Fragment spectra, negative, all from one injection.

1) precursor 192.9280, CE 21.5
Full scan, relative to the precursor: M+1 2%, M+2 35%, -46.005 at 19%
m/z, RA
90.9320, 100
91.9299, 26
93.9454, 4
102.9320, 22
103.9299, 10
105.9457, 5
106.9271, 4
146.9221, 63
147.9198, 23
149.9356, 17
Likely inorganic or metal-containing ion. (p = 0.80). Elutes at 8.1 min.

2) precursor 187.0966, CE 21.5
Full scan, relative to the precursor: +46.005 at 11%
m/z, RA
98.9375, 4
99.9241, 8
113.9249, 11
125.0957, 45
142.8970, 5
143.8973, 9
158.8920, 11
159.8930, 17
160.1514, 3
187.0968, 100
Likely inorganic or metal-containing ion. This scan alone may not settle the call. (p = 0.78). Elutes at 8.1 min.

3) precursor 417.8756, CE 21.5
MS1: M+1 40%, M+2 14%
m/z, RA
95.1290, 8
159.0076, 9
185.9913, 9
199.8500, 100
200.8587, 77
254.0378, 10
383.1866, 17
Likely inorganic or metal-containing ion. This scan alone may not settle the call. (p = 0.78). Elutes at 8.1 min.

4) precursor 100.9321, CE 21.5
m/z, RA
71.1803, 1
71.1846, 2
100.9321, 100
Likely inorganic or metal-containing ion. This scan alone may not settle the call. (p = 0.78). Elutes at 8.1 min.

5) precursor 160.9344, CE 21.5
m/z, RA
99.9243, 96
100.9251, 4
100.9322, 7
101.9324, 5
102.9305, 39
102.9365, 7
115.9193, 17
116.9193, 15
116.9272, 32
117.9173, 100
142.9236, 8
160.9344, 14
Likely inorganic or metal-containing ion. (p = 0.80) The spectrum may be mixed. Elutes at 8.1 min.

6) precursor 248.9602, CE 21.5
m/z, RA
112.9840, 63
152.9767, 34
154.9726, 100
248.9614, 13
Likely inorganic or metal-containing ion. (p = 0.80). Elutes at 8.1 min.

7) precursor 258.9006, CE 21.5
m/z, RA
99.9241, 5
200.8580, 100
Likely inorganic or metal-containing ion. This scan alone may not settle the call. (p = 0.78). Elutes at 8.1 min.

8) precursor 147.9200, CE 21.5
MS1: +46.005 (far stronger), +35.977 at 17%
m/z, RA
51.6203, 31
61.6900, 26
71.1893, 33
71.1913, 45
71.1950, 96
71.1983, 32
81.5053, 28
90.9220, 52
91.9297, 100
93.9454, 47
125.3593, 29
Likely inorganic or metal-containing ion. This scan alone may not settle the call. (p = 0.78). Elutes at 8.2 min.

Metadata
Source: Solanum lycopersicum
Instrument: Thermo Q Exactive Plus Orbitrap
Preparation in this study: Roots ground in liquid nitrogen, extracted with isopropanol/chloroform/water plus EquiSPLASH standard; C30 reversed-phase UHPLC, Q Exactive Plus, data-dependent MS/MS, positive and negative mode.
Method: C30 reversed phase, negative mode
Strain: Moneymaker
Material: roots
Treatment: hypoxia (48 h waterlogging)
Extract: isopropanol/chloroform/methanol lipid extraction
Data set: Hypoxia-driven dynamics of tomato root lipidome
